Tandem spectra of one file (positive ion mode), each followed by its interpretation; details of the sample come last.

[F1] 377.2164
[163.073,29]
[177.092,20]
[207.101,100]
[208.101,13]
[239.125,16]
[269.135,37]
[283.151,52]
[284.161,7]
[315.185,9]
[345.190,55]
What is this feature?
[M+H]+ of C14H28N6O6, probably COCN(CO)c1nc(N(COC)COC)nc(N(COC)COC)n1. Retention 2.4 min.
Ranked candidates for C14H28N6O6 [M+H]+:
  COCN(CO)c1nc(N(COC)COC)nc(N(COC)COC)n1 (76%)
  COCN(COC)c1nc(N(COC)COC)nc(N(COC)OC)n1 (5%)
  other (19%)
Peak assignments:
  m/z 163.073 C6H7N6+
  m/z 239.125 C8H19N2O6+
  m/z 269.135 C12H19N3O4+•
  m/z 283.151 C11H19N6O3+
  m/z 284.161 C13H22N3O4+
  m/z 345.190 C13H25N6O5+

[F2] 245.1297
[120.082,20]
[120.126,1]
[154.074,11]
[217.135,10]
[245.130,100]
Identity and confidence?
Tentatively cyclo(L-Phe-D-Pro), O=C1NC(Cc2ccccc2)C(=O)N2CCCC12 or a related isomer (C14H16N2O2, [M+H]+). Class: Carboxylic acids and derivatives. Retention 2.1 min.
Ranked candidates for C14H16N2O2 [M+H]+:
  cyclo(L-Phe-D-Pro), O=C1NC(Cc2ccccc2)C(=O)N2CCCC12 (66%)
  other (34%)
Peak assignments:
  m/z 120.082 C8H10N+
  m/z 154.074 C7H10N2O2+•
  m/z 245.130 precursor

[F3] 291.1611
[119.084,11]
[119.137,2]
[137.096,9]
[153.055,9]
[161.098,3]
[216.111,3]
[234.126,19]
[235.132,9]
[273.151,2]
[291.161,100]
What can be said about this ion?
Mass differences fit H2O to 273.151. Formula candidates: C17H23O4+ 0.92. If right, neutral C17H22O4, [M+H]+. Under C17H23O4+: fragment formulas: 153.055 C8H9O3+, 137.096 C9H13O+, 119.084 C9H11+. Retention 3.3 min.

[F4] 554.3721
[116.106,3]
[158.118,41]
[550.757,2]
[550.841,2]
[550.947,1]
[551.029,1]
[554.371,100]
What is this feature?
Ion C30H52NO8+, likely [M+H]+ of C30H51NO8; structure open. Class: Organooxygen compounds. A better scan would help confirm this. Retention 3.0 min.
Ranked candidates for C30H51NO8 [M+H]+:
  CCC1OC(=O)CC(O)C(C)C(OC2OC(C)CC(N(C)C)C2O)C(C)CC(C)C(=O)C=CC2(C)OC2C1C (19%)
  Izenamicin B2, CCC1OC(=O)CC(O)C(C)C(OC2OC(C)CC(N(C)C)C2O)C(C)CC(C)C(=O)C=CC(C)=CC1CO (16%)
  CCC1OC(=O)C(C)C(O)C(C)C(OC2OC(C)CC(N(C)C)C2O)C(C)(OC)CC(C)=C2OC1(C)C=C2C (6%)
  CCC1OC(=O)C(C)=CC(C)C(OC2OC(C)CC(N(C)C)C2O)C(C)(OC)CC(C)C(=O)C(C)=CC1(C)O (4%)
  other (55%)
Peak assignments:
  m/z 116.106 C6H14NO+
  m/z 158.118 C8H16NO2+
  m/z 554.371 precursor

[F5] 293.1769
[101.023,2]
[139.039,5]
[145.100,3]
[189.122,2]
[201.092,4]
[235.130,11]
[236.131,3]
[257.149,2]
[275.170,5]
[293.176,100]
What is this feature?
Fragments with one fitting formula: 139.039 C7H7O3+, 101.023 C4H5O3+. Retention 3.2 min.

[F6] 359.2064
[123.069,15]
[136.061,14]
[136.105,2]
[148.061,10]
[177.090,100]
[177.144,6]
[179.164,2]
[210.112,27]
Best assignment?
Ion formula C14H27N6O5+; adduct and structure open. Class: Organonitrogen compounds. A better scan would help confirm this. Retention 2.8 min.
Ranked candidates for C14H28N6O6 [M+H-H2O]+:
  COCN(CO)c1nc(N(COC)COC)nc(N(COC)COC)n1 (30%)
  other (70%)
Peak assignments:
  m/z 123.069 C7H9NO+•
  m/z 210.112 C11H16NO3+

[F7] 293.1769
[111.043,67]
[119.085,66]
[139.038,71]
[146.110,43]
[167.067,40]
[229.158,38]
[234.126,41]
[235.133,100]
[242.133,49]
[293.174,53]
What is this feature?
Best ion formula, uncertain: C17H25O4+. Retention 3.2 min.
Peak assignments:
  m/z 111.043 C6H7O2+
  m/z 119.085 C9H11+
  m/z 139.038 C7H7O3+
  m/z 146.110 C11H14+•
  m/z 229.158 C16H21O+
  m/z 234.126 C14H18O3+•
  m/z 235.133 C14H19O3+
  m/z 293.174 precursor

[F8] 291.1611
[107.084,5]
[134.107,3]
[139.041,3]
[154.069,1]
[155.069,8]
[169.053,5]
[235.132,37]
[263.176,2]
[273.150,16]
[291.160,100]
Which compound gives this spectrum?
Best ion formula, uncertain: C17H23O4+. A better scan would help confirm this. Retention 3.3 min.
Peak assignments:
  m/z 155.069 C8H11O3+
  m/z 235.132 C14H19O3+
  m/z 291.160 precursor

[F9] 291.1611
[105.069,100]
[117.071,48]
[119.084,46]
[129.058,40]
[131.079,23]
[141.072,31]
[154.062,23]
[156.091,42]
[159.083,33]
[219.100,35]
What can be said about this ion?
Ion C17H23O4+, likely [M+H]+ of C17H22O4; structure open. Retention 3.3 min.
Peak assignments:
  m/z 105.069 C8H9+
  m/z 117.071 C9H9+
  m/z 119.084 C9H11+
  m/z 154.062 C8H10O3+•
  m/z 219.100 C13H15O3+

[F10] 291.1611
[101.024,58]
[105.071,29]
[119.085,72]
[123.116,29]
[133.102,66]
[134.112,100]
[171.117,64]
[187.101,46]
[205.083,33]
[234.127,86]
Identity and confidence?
Best ion formula, uncertain: C17H23O4+. Much of the strong signal is not assigned to this ion. Retention 3.3 min.

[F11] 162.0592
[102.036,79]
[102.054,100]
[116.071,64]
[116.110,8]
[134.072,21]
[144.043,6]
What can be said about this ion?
Ion C6H12NO2S+, likely [M+H]+ of C6H11NO2S; structure open. Retention 0.4 min.
Peak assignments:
  m/z 102.036 C4H8NS+
  m/z 102.054 C4H8NO2+
  m/z 116.071 C5H10NO2+

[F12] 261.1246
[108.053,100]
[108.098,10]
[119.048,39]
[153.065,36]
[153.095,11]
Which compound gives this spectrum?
Ion C14H17N2O3+, likely [M+H]+ of C14H16N2O3; structure open. Retention 1.5 min.
Ranked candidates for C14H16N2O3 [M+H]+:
  cyclo(tyrosyl-prolyl), O=C1NC(Cc2ccc(O)cc2)C(=O)N2CCCC12 (36%)
  other (64%)
Peak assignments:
  m/z 153.065 C7H9N2O2+

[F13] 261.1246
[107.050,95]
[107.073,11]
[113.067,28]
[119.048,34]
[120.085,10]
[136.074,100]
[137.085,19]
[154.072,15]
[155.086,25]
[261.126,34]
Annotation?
Ion formula C14H17N2O3+; adduct and structure open. A better scan would help confirm this. Retention 1.5 min.
Peak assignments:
  m/z 107.050 C7H7O+
  m/z 107.073 C7H9N+•
  m/z 119.048 C8H7O+
  m/z 155.086 C12H11+
  m/z 261.126 precursor

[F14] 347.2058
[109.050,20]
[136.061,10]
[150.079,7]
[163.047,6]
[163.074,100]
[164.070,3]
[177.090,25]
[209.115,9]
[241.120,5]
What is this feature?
[M+H]+ of C13H26N6O5; best candidate, uncertain: COCNc1nc(N(COC)COC)nc(N(COC)COC)n1. A better scan would help confirm this. Retention 2.4 min.
Ranked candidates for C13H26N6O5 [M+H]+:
  COCNc1nc(N(COC)COC)nc(N(COC)COC)n1 (64%)
  other (36%)

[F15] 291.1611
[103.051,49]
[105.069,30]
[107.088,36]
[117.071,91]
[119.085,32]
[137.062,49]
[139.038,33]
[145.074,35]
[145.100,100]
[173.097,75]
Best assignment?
Best ion formula, uncertain: C17H23O4+. Much of the strong signal is not assigned to this ion. Retention 3.3 min.

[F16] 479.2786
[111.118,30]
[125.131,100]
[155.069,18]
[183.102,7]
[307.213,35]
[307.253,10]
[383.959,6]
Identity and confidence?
Fragments with one fitting formula: 125.131 C9H17+, 111.118 C8H15+. Formula candidates: C23H44O8P+ 0.46. Retention 3.4 min.

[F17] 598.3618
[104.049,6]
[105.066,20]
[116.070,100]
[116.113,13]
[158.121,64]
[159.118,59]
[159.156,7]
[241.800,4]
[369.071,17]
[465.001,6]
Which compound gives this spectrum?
Best ion formula, uncertain: C31H52NO10+. Retention 2.3 min.

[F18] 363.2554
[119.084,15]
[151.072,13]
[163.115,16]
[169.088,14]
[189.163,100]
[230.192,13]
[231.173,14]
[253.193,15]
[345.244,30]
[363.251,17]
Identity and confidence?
Best ion formula, uncertain: C22H35O4+. Retention 3.6 min.
Peak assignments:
  m/z 119.084 C9H11+
  m/z 189.163 C14H21+
  m/z 231.173 C16H23O+
  m/z 253.193 C19H25+
  m/z 345.244 C22H33O3+
  m/z 363.251 precursor

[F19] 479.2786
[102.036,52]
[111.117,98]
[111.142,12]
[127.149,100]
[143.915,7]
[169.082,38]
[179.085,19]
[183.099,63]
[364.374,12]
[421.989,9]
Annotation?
Fragments with one fitting formula: 127.149 C9H19+, 111.117 C8H15+. Retention 3.3 min.

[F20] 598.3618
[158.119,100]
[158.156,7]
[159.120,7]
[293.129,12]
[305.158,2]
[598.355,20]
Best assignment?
Best ion formula, uncertain: C31H52NO10+. Retention 2.3 min.

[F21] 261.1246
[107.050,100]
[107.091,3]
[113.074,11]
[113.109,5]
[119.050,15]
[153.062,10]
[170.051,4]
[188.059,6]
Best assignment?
Tentatively cyclo(tyrosyl-prolyl), O=C1NC(Cc2ccc(O)cc2)C(=O)N2CCCC12 or a related isomer (C14H16N2O3, [M+H]+). A better scan would help confirm this. Retention 1.5 min.
Ranked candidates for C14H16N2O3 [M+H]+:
  cyclo(tyrosyl-prolyl), O=C1NC(Cc2ccc(O)cc2)C(=O)N2CCCC12 (57%)
  other (43%)
Peak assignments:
  m/z 107.050 C7H7O+
  m/z 119.050 C8H7O+

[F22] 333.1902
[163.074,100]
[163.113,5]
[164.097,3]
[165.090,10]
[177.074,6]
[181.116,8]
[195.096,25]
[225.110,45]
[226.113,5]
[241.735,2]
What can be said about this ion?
Ion C12H25N6O5+, likely [M+H]+ of C12H24N6O5; structure open. A better scan would help confirm this. Retention 2.2 min.
Ranked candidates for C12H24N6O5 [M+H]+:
  COCN(COC)c1nc(NCO)nc(N(COC)COC)n1 (38%)
  COCNc1nc(N(CO)COC)nc(N(COC)COC)n1 (24%)
  other (38%)
Peak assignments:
  m/z 163.074 C8H9N3O+•
  m/z 195.096 C6H15N2O5+
  m/z 225.110 C10H15N3O3+•

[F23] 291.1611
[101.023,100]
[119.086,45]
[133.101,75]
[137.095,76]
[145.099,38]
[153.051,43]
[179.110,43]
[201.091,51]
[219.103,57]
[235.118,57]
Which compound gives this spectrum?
Best ion formula, uncertain: C17H23O4+. Much of the strong signal is not assigned to this ion. Retention 3.4 min.

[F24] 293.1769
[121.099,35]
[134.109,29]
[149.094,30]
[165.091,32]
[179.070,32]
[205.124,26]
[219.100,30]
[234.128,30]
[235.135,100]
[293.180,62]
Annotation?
No confident match or formula. Retention 3.2 min.

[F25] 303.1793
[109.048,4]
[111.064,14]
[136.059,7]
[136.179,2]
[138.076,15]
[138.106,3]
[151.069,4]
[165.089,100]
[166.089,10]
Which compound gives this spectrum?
Best ion formula, uncertain: C11H23N6O4+. Retention 2.0 min.
Peak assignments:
  m/z 109.048 C3H9O4+
  m/z 136.059 C4H10NO4+
  m/z 165.089 C6H9N6+

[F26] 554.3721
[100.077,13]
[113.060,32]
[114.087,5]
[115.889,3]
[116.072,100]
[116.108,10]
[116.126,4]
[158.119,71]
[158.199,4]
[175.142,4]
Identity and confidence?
Ion formula C30H52NO8+; adduct and structure open. A better scan would help confirm this. Retention 3.0 min.
Peak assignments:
  m/z 113.060 C6H9O2+
  m/z 116.072 C5H10NO2+
  m/z 116.108 C6H14NO+

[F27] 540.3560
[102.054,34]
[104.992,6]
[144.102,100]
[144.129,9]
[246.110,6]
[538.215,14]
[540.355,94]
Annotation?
Fragments with one fitting formula: 144.102 C7H14NO2+, 102.054 C4H8NO2+. Formula candidates: C29H50NO8+ 0.15. Retention 3.0 min.

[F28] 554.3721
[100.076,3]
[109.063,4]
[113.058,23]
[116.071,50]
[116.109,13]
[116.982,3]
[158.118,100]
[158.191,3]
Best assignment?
Ion formula C30H52NO8+; adduct and structure open. A better scan would help confirm this. Retention 3.0 min.
Peak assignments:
  m/z 113.058 C6H9O2+
  m/z 116.071 C5H10NO2+
  m/z 158.118 C8H16NO2+

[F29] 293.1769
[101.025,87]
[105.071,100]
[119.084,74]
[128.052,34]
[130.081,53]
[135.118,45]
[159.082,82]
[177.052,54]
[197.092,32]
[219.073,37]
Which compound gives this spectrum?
Fragments with one fitting formula: 135.118 C10H15+, 105.071 C8H9+. Retention 3.2 min.

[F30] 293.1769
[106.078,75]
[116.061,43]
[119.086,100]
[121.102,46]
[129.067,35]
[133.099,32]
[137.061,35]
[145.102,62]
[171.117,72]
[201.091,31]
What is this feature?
Fragments with one fitting formula: 171.117 C13H15+, 137.061 C8H9O2+, 119.086 C9H11+. Formula candidates: C17H25O4+ 0.27. Retention 3.2 min.

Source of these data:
Organism or sample type: Salinispora mooreana
MS platform: 6520 Quadrupole Time-of-Flight LC/MS
Preparation in this study: Cultures grown in A1 medium, extracted with ethyl acetate at day 7 and 12; LC-MS on an Agilent 6520 Q-TOF, positive ionization.
Sample: medium: A1 medium; strain: CNY_646; setting: isolation site: Red sea; extract: ethyl acetate; time: day 7
Title: Salinispora chemotyping project
Accession: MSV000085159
